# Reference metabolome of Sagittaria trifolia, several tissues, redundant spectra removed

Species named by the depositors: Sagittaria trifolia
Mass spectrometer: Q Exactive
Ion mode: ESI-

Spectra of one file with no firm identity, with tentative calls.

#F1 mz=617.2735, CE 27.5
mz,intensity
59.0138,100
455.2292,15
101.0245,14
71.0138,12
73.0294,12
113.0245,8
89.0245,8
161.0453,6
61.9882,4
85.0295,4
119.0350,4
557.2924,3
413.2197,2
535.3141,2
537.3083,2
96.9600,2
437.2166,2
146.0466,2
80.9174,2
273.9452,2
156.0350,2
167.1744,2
By mass alone: 113.0245 C5H5O3-, 101.0245 C4H5O3-, 89.0245 C3H5O3-, 73.0294 C3H5O2-, 71.0138 C3H3O2-, 59.0138 C2H3O2-. Formula: undetermined. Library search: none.

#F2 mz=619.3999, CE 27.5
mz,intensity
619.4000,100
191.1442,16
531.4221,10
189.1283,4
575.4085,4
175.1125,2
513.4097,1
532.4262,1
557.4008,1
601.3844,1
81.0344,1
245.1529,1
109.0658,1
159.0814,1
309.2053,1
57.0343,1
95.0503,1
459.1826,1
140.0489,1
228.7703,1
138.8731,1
Best ion formula, uncertain: C39H55O6-.
Assigned peaks: 57.0343 = C3H5O-; 81.0344 = C5H5O-; 95.0503 = C6H7O-; 109.0658 = C7H9O-; 159.0814 = C11H11O-; 175.1125 = C12H15O-; 189.1283 = C13H17O-; 191.1442 = C13H19O-; 513.4097 = C37H53O-; 531.4221 = C37H55O2- (C2O4 lost); 557.4008 = C38H53O3- (CH2O3 lost); 619.4000 = precursor

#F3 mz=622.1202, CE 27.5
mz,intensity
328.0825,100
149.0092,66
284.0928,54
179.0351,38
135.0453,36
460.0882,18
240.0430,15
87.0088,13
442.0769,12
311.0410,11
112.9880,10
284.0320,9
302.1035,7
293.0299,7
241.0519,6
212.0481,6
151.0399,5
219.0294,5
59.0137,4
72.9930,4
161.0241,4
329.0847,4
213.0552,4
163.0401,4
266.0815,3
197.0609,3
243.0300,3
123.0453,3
Best ion formula, uncertain: C30H24NO14-.
Assigned peaks: 59.0137 = C2H3O2-; 72.9930 = C2HO3-; 87.0088 = C3H3O3-; 112.9880 = C4HO4-; 135.0453 = C8H7O2-; 149.0092 = C4H5O6-; 151.0399 = C8H7O3-; 161.0241 = C9H5O3-; 179.0351 = C9H7O4-; 219.0294 = C11H7O5-; 240.0430 = C14H8O4-•; 241.0519 = C14H9O4-; 284.0928 = C16H14NO4-; 293.0299 = C13H9O8-; 302.1035 = C16H16NO5-; 311.0410 = C13H11O9-; 328.0825 = C17H14NO6-; 442.0769 = C18H18O13-•; 460.0882 = C21H18NO11-

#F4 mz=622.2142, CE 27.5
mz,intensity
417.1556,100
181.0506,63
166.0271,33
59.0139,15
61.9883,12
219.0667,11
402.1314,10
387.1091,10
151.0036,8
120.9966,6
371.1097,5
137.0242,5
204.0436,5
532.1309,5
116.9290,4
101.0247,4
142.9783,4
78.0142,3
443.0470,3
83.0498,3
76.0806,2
By mass alone: 137.0242 C7H5O3-, 59.0139 C2H3O2-. Formula: undetermined. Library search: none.

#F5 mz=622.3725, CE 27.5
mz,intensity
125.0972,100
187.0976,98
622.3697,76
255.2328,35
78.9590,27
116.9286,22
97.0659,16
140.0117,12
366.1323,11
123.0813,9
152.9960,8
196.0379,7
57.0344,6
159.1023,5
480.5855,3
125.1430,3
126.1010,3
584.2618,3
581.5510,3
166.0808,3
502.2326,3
Candidate ion formulas, none certain: C30H57NO10P- (score 0.80, explains 73%). If C30H57NO10P-: fragments: 366.1323 C14H25NO8P-, 255.2328 C16H31O2-, 196.0379 C5H11NO5P-, 187.0976 C9H15O4-, 159.1023 C8H15O3-, 152.9960 C3H6O5P-, 140.0117 C2H7NO4P-, 125.0972 C8H13O-, 123.0813 C8H11O-, 97.0659 C6H9O-, 78.9590 O3P-, 57.0344 C3H5O-. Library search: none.

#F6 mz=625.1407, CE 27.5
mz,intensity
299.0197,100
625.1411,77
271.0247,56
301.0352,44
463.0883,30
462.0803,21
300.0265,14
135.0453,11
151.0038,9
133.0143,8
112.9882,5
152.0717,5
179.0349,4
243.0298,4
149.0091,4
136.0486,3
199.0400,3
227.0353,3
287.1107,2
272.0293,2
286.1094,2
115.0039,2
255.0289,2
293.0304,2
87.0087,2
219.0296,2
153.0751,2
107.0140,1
Tentatively q-Gal-glu, O=c1c(OC2OC(CO)C(O)C(O)C2O)c(-c2ccc(O)c(O)c2)oc2cc(OC3OC(CO)C(O)C(O)C3O)cc(O)c12 or a related isomer (C27H30O17, [M-H]-). Class: Flavonoids.
Candidates for C27H30O17 [M-H]-, with the chance of each: q-Gal-glu, O=c1c(OC2OC(CO)C(O)C(O)C2O)c(-c2ccc(O)c(O)c2)oc2cc(OC3OC(CO)C(O)C(O)C3O)cc(O)c12, p=0.64; COC1OC(Oc2cc(O)c3c(=O)c(OC4OC(CO)C(O)C(O)C4O)c(-c4ccc(O)c(O)c4)oc3c2)C(O)C(O)C1O, p=0.04; other, p=0.32
Assigned peaks: 112.9882 = C4HO4-; 133.0143 = C4H5O5-; 135.0453 = C8H7O2-; 179.0349 = C9H7O4-; 301.0352 = C15H9O7-; 462.0803 = C21H18O12-•; 463.0883 = C21H19O12-; 625.1411 = precursor

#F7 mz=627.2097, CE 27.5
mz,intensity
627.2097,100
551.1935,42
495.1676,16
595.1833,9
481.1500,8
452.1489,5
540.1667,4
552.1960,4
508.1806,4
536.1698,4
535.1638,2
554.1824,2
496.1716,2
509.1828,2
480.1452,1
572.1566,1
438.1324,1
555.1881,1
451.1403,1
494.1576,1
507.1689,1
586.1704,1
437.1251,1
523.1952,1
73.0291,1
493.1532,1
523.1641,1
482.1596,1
Mass differences fit CH4O to 595.1833, C5H8O4 to 495.1676. Formula: undetermined. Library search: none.

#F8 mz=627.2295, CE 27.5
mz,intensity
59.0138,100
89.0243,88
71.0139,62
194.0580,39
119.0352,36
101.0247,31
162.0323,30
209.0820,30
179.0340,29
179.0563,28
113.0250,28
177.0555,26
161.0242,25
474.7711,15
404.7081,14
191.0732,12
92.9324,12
C29H39O15-; most likely C28H38O13 as [M+HCOO]-. No structure assigned.
Candidates for C28H38O13 [M+HCOO]-, with the chance of each: COc1cc(C(OC2OC(CO)C(O)C(O)C2O)C(C)Oc2c(OC)cc(C=CCO)cc2OC)cc(OC)c1O (in silico), p=0.10; other, p=0.90
Assigned peaks: 59.0138 = C2H3O2-; 71.0139 = C3H3O2-; 89.0243 = C3H5O3-; 101.0247 = C4H5O3-; 113.0250 = C5H5O3-; 119.0352 = C4H7O4-; 161.0242 = C9H5O3-; 162.0323 = C9H6O3-•; 177.0555 = C10H9O3-; 179.0563 = C6H11O6-; 194.0580 = C10H10O4-•; 209.0820 = C11H13O4-

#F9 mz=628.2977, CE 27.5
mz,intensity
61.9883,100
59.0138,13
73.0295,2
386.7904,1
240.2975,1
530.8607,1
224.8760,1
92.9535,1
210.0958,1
By mass alone: 59.0138 C2H3O2-. Candidate ion formulas, none certain: C30H46NO13- (score 0.88, explains 69%). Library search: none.

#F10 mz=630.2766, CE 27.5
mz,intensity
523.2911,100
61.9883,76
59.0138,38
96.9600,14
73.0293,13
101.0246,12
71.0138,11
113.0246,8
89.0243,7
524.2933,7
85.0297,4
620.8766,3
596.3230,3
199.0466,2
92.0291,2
By mass alone: 113.0246 C5H5O3-, 101.0246 C4H5O3-, 89.0243 C3H5O3-, 73.0293 C3H5O2-, 71.0138 C3H3O2-, 59.0138 C2H3O2-. Formula: undetermined. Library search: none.

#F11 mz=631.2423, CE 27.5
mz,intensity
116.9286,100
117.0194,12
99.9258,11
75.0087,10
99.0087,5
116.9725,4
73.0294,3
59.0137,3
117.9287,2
By mass alone: 117.0194 C4H5O4-, 75.0087 C2H3O3-. Formula: undetermined. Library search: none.

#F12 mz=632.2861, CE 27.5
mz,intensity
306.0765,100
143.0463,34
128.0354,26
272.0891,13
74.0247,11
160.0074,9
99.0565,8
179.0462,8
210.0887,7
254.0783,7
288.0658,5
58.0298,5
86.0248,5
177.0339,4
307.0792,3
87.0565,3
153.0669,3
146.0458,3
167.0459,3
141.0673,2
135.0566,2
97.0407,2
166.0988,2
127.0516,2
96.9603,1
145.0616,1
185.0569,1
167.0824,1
By mass alone: 143.0463 C5H7N2O3-, 128.0354 C5H6NO3-, 99.0565 C4H7N2O-, 74.0247 C2H4NO2-, 58.0298 C2H4NO-. Formula: undetermined. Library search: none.

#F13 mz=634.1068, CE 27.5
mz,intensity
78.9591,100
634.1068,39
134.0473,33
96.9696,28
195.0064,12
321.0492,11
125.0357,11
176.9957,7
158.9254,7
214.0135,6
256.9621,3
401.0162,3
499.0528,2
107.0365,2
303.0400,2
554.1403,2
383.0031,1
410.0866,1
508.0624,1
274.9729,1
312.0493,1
Tentatively Cc1cn(C2CC(O)C(COP(=O)(O)OC3CC(n4cnc5c(N)ncnc54)OC3COP(=O)(O)O)O2)c(=O)[nH]c1=O or a related isomer (C20H27N7O13P2, [M-H]-). Class: Pyrimidine nucleotides.
Candidates for C20H27N7O13P2 [M-H]-, with the chance of each: Cc1cn(C2CC(O)C(COP(=O)(O)OC3CC(n4cnc5c(N)ncnc54)OC3COP(=O)(O)O)O2)c(=O)[nH]c1=O, p=0.34; Cc1cn(C2CC(OP(=O)(O)OCC3OC(n4cnc5c(N)ncnc54)CC3O)C(COP(=O)(O)O)O2)c(=O)[nH]c1=O, p=0.09; Cc1cn(C2CCC(C(OP(=O)(O)O)C3C(O)C(COP(=O)(O)O)OC3n3cnc4c(N)ncnc43)O2)c(=O)[nH]c1=O, p=0.06; other, p=0.51
Assigned peaks: 78.9591 = O3P-; 96.9696 = H2O4P-; 125.0357 = C5H5N2O2-; 134.0473 = C5H4N5-; 176.9957 = C5H6O5P-; 195.0064 = C5H8O6P-; 634.1068 = precursor

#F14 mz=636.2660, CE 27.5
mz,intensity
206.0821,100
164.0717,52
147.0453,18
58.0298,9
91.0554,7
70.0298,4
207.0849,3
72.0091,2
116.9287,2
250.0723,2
Candidate ion formulas, none certain: C31H42NO13- (score 0.81, explains 91%). Top candidate: [M-H]- of C31H43NO13. If C31H42NO13-: fragments: 206.0821 C11H12NO3-, 164.0717 C9H10NO2-, 147.0453 C9H7O2-, 91.0554 C7H7-, 70.0298 C3H4NO-, 58.0298 C2H4NO-. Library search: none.

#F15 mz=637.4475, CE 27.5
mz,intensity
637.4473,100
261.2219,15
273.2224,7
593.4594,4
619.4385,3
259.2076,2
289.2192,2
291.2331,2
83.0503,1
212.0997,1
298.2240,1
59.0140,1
Best ion formula, uncertain: C40H61O6-. Class: Prenol lipids.
Assigned peaks: 59.0140 = C2H3O2-; 83.0503 = C5H7O-; 259.2076 = C18H27O-; 261.2219 = C18H29O-; 273.2224 = C19H29O-; 291.2331 = C19H31O2-; 593.4594 = C39H61O4- (CO2 lost); 619.4385 = C40H59O5- (H2O lost); 637.4473 = precursor

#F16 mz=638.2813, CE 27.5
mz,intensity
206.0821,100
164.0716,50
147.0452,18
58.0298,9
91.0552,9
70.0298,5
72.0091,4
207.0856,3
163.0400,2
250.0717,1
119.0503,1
Best ion formula, uncertain: C31H44NO13-.
Assigned peaks: 58.0298 = C2H4NO-; 70.0298 = C3H4NO-; 91.0552 = C7H7-; 147.0452 = C9H7O2-; 164.0716 = C9H10NO2-; 206.0821 = C11H12NO3-

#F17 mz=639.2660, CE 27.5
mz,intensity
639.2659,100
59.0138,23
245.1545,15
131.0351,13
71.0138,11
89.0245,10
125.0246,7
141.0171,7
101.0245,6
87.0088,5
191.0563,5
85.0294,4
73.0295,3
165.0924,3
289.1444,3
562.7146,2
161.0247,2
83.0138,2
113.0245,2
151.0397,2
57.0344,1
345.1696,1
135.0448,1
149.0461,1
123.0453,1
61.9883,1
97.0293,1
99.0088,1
C31H43O14-; most likely C31H44O14 as [M-H]-. No structure assigned.
Assigned peaks: 57.0344 = C3H5O-; 59.0138 = C2H3O2-; 71.0138 = C3H3O2-; 73.0295 = C3H5O2-; 83.0138 = C4H3O2-; 85.0294 = C4H5O2-; 87.0088 = C3H3O3-; 89.0245 = C3H5O3-; 97.0293 = C5H5O2-; 99.0088 = C4H3O3-; 101.0245 = C4H5O3-; 113.0245 = C5H5O3-; 123.0453 = C7H7O2-; 125.0246 = C6H5O3-; 131.0351 = C5H7O4-; 135.0448 = C8H7O2-; 149.0461 = C5H9O5-; 151.0397 = C8H7O3-; 161.0247 = C9H5O3-; 165.0924 = C10H13O2-; 191.0563 = C7H11O6-; 245.1545 = C16H21O2-; 289.1444 = C17H21O4-; 639.2659 = precursor

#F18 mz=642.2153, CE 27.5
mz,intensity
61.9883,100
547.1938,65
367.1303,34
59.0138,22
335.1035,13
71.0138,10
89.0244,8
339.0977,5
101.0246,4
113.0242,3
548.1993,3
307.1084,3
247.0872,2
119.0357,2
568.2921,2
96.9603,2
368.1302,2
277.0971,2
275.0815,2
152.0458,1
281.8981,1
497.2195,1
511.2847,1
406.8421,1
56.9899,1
By mass alone: 89.0244 C3H5O3-, 71.0138 C3H3O2-, 59.0138 C2H3O2-. Formula: undetermined. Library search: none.

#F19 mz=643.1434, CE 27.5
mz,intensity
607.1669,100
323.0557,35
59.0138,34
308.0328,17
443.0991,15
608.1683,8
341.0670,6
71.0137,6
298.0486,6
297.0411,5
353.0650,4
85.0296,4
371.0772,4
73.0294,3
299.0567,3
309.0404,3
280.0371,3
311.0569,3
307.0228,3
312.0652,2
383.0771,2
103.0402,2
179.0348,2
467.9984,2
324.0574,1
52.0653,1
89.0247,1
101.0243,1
Tentatively 2''-O-rhamnosylscoparin, COc1cc(-c2cc(=O)c3c(O)cc(O)c(C4OC(CO)C(O)C(O)C4OC4OC(C)C(O)C(O)C4O)c3o2)ccc1O or a related isomer (C28H32O15, [M+Cl]-).
Candidates for C28H32O15 [M+Cl]-, with the chance of each: Diosmetin 8-C-(2''-rhamnosylglucoside), COc1ccc(-c2cc(=O)c3c(O)cc(O)c(C4OC(CO)C(O)C(O)C4OC4OC(C)C(O)C(O)C4O)c3o2)cc1O, p=0.08; 2''-O-rhamnosylscoparin, COc1cc(-c2cc(=O)c3c(O)cc(O)c(C4OC(CO)C(O)C(O)C4OC4OC(C)C(O)C(O)C4O)c3o2)ccc1O, p=0.07; COc1cc(-c2cc(=O)c3c(O)c(C4OC(CO)C(O)C(O)C4OC4OC(C)C(O)C(O)C4O)c(O)cc3o2)ccc1O, p=0.03; other, p=0.82
Assigned peaks: 59.0138 = C2H3O2-; 71.0137 = C3H3O2-; 85.0296 = C4H5O2-; 297.0411 = C16H9O6-; 323.0557 = C18H11O6-; 341.0670 = C18H13O7-; 353.0650 = C13H18ClO9-; 371.0772 = C19H15O8-; 443.0991 = C22H19O10-; 607.1669 = C28H31O15- (HCl lost)
